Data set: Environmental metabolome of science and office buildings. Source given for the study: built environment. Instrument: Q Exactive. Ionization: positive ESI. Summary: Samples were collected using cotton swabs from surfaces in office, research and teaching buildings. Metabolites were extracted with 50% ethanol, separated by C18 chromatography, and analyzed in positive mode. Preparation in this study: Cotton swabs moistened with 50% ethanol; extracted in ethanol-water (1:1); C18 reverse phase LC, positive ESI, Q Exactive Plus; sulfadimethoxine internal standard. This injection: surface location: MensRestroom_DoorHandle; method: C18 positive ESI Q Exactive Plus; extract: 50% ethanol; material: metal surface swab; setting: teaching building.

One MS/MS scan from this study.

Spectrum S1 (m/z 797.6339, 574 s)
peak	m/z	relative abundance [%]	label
1	57.0338	9	C3H5O+
2	59.0494	100	C3H7O+
3	71.0492	19	C4H7O+
4	73.0648	87	C4H9O+
5	87.0440	10	C4H7O2+
6	89.0596	50
7	93.0367	10
8	119.0522	11
9	129.0910	9	C7H13O2+
10	131.1066	65	C7H15O2+
11	133.0858	21
12	145.1223	14	C8H17O2+
13	149.1172	17	C7H17O3+
14	203.1641	10	C11H23O3+
Assignment: Ion formula probably C43H89O12+. This ion alone may not settle the call.
